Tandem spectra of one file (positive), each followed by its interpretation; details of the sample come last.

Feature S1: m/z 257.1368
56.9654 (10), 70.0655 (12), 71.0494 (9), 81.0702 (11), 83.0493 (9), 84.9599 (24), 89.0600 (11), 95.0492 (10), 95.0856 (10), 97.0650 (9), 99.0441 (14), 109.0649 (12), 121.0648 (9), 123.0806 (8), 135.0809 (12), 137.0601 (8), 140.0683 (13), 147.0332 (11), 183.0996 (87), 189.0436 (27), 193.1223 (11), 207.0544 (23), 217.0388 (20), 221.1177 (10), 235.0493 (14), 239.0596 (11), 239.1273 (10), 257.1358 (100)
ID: Losses from the precursor: H2O to 239.1273. Fragments with one fitting formula: 95.0856 C7H11+, 89.0600 C4H9O2+, 81.0702 C6H9+, 71.0494 C4H7O+, 70.0655 C4H8N+. RT = 1.5 min

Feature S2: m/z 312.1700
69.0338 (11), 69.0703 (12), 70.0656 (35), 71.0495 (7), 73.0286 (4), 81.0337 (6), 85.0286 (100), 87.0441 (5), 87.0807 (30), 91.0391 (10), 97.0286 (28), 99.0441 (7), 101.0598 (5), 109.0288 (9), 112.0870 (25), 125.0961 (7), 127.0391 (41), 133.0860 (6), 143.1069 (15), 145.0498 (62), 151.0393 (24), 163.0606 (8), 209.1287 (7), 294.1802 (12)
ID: Fragments with one fitting formula: 109.0288 C6H5O2+, 91.0391 C3H7O3+, 87.0441 C4H7O2+, 85.0286 C4H5O2+, 71.0495 C4H7O+, 70.0656 C4H8N+, 69.0703 C5H9+, 69.0338 C4H5O+. Possible markers: 70.0656 (proline immonium). RT = 1.5 min

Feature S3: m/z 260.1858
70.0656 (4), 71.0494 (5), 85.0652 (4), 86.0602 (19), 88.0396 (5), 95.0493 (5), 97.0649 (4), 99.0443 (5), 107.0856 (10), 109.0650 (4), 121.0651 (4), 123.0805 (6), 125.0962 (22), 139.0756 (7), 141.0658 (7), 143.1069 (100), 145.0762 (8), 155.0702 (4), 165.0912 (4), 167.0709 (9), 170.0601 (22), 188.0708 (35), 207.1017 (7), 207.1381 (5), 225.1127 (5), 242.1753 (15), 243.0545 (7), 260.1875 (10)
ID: Ion formula probably C13H26NO4+. Confidence 0.81. RT = 1.5 min.
Fragment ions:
  70.0656 = C4H8N+
  71.0494 = C4H7O+
  85.0652 = C5H9O+
  86.0602 = C4H8NO+
  88.0396 = C3H6NO2+
  95.0493 = C6H7O+
  99.0443 = C5H7O2+
  107.0856 = C8H11+
  139.0756 = C8H11O2+
  143.1069 = C8H15O2+
  165.0912 = C10H13O2+ (C3H13NO2 lost)
  207.1381 = C13H19O2+ (2 H2O + NH3 lost)
  242.1753 = C13H24NO3+ (H2O lost)
  260.1875 = C13H26NO4+ (precursor)

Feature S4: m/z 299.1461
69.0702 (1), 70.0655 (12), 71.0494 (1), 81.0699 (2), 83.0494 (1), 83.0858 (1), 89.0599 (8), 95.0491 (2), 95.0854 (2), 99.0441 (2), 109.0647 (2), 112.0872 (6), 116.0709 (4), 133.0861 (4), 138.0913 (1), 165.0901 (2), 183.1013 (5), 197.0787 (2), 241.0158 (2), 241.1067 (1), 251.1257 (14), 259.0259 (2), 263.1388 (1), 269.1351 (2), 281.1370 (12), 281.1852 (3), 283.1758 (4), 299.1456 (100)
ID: Losses from the precursor: H2O to 281.1370, CH2O to 269.1351. Fragments with one fitting formula: 116.0709 C5H10NO2+, 95.0854 C7H11+, 89.0599 C4H9O2+, 83.0858 C6H11+, 81.0699 C6H9+, 70.0655 C4H8N+, 69.0702 C5H9+. Possible markers: 89.0599 (polyethylene glycol unit), 70.0655 (proline immonium). RT = 1.6 min

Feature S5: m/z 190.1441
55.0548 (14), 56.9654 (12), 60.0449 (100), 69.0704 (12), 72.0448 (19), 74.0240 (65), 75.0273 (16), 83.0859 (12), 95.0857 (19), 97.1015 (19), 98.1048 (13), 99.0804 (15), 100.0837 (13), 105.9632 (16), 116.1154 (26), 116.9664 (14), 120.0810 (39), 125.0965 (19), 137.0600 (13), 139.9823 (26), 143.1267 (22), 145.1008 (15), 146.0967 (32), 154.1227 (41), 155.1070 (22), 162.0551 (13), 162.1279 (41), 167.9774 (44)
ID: Likely formula C9H19NO3 ([M+H]+, ion C9H20NO3+). Confidence 0.72. RT = 1.6 min.
Fragment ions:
  55.0548 = C4H7+
  60.0449 = C2H6NO+
  69.0704 = C5H9+
  72.0448 = C3H6NO+
  74.0240 = C2H4NO2+
  83.0859 = C6H11+
  95.0857 = C7H11+ (C2H9NO3 lost)
  97.1015 = C7H13+ (C2H7NO3 lost)
  99.0804 = C6H11O+ (C3H9NO2 lost)
  120.0810 = C8H10N+ (CH10O3 lost)
  154.1227 = C9H16NO+ (2 H2O lost)
  155.1070 = C9H15O2+ (H2O + NH3 lost)

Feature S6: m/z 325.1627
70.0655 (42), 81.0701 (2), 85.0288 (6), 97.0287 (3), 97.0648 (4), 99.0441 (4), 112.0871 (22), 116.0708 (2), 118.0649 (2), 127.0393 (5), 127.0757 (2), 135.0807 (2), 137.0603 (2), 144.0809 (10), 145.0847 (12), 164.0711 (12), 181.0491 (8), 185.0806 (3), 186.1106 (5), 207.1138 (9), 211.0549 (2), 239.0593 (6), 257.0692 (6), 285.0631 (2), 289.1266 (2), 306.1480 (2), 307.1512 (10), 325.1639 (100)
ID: Losses from the precursor: H2O to 307.1512. Fragments with one fitting formula: 144.0809 C10H10N+, 127.0393 C6H7O3+, 118.0649 C8H8N+, 116.0708 C5H10NO2+, 85.0288 C4H5O2+, 81.0701 C6H9+, 70.0655 C4H8N+. Possible markers: 70.0655 (proline immonium). RT = 1.6 min

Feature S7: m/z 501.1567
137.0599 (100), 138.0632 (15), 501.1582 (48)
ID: Tentatively Kelampayoside A, COc1cc(OC2OC(COC3OCC(O)(CO)C3O)C(O)C(O)C2O)cc(OC)c1OC or a related isomer (C20H30O13, [M+Na]+). Confidence 0.60. RT = 1.6 min.
Fragment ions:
  137.0599 = C8H9O2+
  501.1582 = C20H30NaO13+ (precursor)
Chance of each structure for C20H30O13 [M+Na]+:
  Kelampayoside A, COc1cc(OC2OC(COC3OCC(O)(CO)C3O)C(O)C(O)C2O)cc(OC)c1OC (10%)
  COc1cc(OC2OC(COC3OCC(O)C(O)C3O)C(O)C(O)C2O)cc(OC)c1OC (5%)
  none of these (85%)

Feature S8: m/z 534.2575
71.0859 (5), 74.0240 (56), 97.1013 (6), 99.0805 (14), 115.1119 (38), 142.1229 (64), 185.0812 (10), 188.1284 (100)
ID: Fragments with one fitting formula: 97.1013 C7H13+, 74.0240 C2H4NO2+, 71.0859 C5H11+. Ranked ion formulas (unconfirmed): C24H40NO12+ 0.23. RT = 1.6 min

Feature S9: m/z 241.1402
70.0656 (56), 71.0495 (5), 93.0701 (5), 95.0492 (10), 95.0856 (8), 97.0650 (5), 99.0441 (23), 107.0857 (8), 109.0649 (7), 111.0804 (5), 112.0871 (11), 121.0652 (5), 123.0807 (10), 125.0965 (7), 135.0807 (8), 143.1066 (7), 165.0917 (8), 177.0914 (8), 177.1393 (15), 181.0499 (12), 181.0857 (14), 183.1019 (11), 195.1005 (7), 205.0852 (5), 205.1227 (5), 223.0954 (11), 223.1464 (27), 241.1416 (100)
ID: Fragments with one fitting formula: 71.0495 C4H7O+. RT = 1.6 min

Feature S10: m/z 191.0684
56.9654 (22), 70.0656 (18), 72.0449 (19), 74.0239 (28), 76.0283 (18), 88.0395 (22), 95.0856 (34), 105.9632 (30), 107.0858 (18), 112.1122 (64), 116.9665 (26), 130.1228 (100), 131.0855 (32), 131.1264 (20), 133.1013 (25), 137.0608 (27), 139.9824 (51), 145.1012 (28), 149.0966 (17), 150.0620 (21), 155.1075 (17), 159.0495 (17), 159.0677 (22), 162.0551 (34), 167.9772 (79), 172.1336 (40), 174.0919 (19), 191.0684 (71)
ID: Fragments with one fitting formula: 137.0608 C8H9O2+, 131.0855 C10H11+, 107.0858 C8H11+, 95.0856 C7H11+, 88.0395 C3H6NO2+, 74.0239 C2H4NO2+, 72.0449 C3H6NO+, 70.0656 C4H8N+. Possible markers: 70.0656 (proline immonium). RT = 1.6 min

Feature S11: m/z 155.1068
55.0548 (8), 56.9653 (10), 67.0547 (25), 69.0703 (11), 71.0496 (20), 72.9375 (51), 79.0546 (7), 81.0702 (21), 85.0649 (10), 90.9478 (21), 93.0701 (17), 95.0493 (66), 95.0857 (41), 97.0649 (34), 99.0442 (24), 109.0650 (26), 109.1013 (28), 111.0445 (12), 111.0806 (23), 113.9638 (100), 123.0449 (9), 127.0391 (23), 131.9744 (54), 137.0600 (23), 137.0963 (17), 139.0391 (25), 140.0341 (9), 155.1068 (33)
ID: Likely formula C9H14O2 ([M+H]+, ion C9H15O2+). Confidence 0.88. RT = 1.6 min.
Fragment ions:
  55.0548 = C4H7+
  67.0547 = C5H7+ (C4H8O2 lost)
  69.0703 = C5H9+ (C4H6O2 lost)
  71.0496 = C4H7O+ (C5H8O lost)
  79.0546 = C6H7+ (C3H8O2 lost)
  81.0702 = C6H9+ (C3H6O2 lost)
  85.0649 = C5H9O+ (C4H6O lost)
  93.0701 = C7H9+ (C2H6O2 lost)
  95.0493 = C6H7O+ (C3H8O lost)
  95.0857 = C7H11+ (C2H4O2 lost)
  97.0649 = C6H9O+ (C3H6O lost)
  99.0442 = C5H7O2+ (C4H8 lost)
  109.0650 = C7H9O+ (C2H6O lost)
  109.1013 = C8H13+ (CH2O2 lost)
  111.0445 = C6H7O2+ (C3H8 lost)
  111.0806 = C7H11O+ (C2H4O lost)
  137.0963 = C9H13O+ (H2O lost)
  155.1068 = C9H15O2+ (precursor)

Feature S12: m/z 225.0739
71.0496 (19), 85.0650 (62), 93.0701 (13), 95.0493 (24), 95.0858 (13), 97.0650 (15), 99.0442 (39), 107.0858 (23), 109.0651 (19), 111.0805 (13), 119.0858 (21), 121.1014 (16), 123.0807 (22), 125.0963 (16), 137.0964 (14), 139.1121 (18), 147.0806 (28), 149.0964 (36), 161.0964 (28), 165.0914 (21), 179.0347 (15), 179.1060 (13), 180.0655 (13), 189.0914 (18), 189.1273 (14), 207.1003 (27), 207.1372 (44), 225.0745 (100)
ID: Fragments with one fitting formula: 95.0858 C7H11+, 93.0701 C7H9+, 71.0496 C4H7O+. RT = 1.7 min

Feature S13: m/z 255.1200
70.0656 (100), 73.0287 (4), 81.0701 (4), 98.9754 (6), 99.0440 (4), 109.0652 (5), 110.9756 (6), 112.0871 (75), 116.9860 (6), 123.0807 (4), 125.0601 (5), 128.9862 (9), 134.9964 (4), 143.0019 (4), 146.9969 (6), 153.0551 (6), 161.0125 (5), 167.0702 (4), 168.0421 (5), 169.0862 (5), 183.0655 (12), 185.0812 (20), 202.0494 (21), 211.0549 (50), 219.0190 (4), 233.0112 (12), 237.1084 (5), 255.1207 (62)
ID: Unknown. RT = 1.7 min

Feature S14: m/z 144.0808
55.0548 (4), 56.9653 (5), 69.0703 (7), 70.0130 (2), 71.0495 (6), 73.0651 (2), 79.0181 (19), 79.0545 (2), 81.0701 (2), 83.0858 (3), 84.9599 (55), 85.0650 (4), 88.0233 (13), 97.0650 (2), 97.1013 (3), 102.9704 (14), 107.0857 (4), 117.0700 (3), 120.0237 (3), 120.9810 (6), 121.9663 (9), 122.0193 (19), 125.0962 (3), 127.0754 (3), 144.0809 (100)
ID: Ion formula probably C10H10N+. This scan alone may not settle the call. Some main peaks are unassigned, so the spectrum may be mixed. RT = 1.7 min

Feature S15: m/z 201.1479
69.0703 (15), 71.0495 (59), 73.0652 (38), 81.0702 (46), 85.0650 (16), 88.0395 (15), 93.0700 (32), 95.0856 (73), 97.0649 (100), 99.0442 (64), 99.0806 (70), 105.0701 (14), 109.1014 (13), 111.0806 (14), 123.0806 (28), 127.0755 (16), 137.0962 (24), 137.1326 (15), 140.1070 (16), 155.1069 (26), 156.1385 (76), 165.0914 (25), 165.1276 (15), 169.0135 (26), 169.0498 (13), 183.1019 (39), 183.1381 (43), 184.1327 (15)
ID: Likely formula C11H20O3 ([M+H]+, ion C11H21O3+). Confidence 0.85. RT = 1.7 min.
Fragment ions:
  69.0703 = C5H9+
  71.0495 = C4H7O+
  73.0652 = C4H9O+
  81.0702 = C6H9+
  85.0650 = C5H9O+
  93.0700 = C7H9+
  95.0856 = C7H11+
  97.0649 = C6H9O+
  99.0442 = C5H7O2+
  99.0806 = C6H11O+
  105.0701 = C8H9+ (C3H12O3 lost)
  109.1014 = C8H13+ (C3H8O3 lost)
  111.0806 = C7H11O+ (C4H10O2 lost)
  127.0755 = C7H11O2+ (C4H10O lost)
  137.0962 = C9H13O+ (C2H8O2 lost)
  137.1326 = C10H17+ (CH2O2 + H2O lost)
  155.1069 = C9H15O2+ (C2H6O lost)
  165.1276 = C11H17O+ (2 H2O lost)
  183.1381 = C11H19O2+ (H2O lost)

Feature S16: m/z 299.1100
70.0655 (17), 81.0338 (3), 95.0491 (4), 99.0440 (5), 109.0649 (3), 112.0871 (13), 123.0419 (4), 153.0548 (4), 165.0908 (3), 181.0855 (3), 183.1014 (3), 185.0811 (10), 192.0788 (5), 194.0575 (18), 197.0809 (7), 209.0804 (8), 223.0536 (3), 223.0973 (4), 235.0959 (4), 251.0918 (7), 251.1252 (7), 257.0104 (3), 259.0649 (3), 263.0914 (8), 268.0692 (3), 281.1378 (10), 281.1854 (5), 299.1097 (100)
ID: Ion formula probably C10H15N6O5+. This ion alone may not settle the call. Confidence 0.69. RT = 1.7 min.
Fragment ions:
  70.0655 = C4H8N+
  81.0338 = C5H5O+
  95.0491 = C6H7O+
  99.0440 = C5H7O2+
  112.0871 = C5H10N3+
  165.0908 = C8H11N3O+•
  181.0855 = C8H11N3O2+•
  183.1014 = C8H13N3O2+•
  197.0809 = C8H11N3O3+•
  209.0804 = C9H11N3O3+•
  268.0692 = C9H10N5O5+ (CH5N lost)
  299.1097 = C10H15N6O5+ (precursor)

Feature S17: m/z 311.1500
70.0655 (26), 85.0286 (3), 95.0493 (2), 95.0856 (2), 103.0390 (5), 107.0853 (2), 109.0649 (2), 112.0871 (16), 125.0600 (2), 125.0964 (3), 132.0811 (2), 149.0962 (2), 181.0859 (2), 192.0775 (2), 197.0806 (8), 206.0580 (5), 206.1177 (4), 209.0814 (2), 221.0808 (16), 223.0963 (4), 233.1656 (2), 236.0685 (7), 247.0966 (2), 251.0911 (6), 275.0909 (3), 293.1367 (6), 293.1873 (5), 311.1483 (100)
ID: Fragments with one fitting formula: 132.0811 C9H10N+, 107.0853 C8H11+, 103.0390 C4H7O3+, 95.0856 C7H11+, 85.0286 C4H5O2+, 70.0655 C4H8N+. Possible markers: 70.0655 (proline immonium). RT = 1.7 min

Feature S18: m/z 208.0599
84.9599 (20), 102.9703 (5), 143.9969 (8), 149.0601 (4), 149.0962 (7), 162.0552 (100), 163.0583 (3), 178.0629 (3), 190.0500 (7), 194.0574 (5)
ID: Likely formula C10H9NO4 ([M+H]+, ion C10H10NO4+). Confidence 0.87. RT = 1.7 min.
Fragment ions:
  162.0552 = C9H8NO2+ (CH2O2 lost)
  190.0500 = C10H8NO3+ (H2O lost)

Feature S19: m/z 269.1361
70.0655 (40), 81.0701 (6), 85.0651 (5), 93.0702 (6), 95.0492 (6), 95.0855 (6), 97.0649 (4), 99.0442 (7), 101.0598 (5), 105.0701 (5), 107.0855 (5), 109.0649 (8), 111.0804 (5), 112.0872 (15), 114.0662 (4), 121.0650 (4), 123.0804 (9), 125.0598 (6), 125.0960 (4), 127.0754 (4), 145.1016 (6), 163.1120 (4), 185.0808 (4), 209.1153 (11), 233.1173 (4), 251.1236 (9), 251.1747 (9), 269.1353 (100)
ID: Losses from the precursor: C2H4O2 to 209.1153. Fragments with one fitting formula: 145.1016 C11H13+, 107.0855 C8H11+, 105.0701 C8H9+, 95.0855 C7H11+, 93.0702 C7H9+, 81.0701 C6H9+, 70.0655 C4H8N+. Possible markers: 70.0655 (proline immonium). RT = 1.7 min

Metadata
Organism or sample type: Homo sapiens
Acquired on: Q Exactive
Extract: ethanol-water (9:1)
Clinical group: healthy
Material: feces
Method: C18 positive ESI, Q Exactive
Title: Amerindians UrbanizationGradient
Keywords: feces, urine, skin, urban
MassIVE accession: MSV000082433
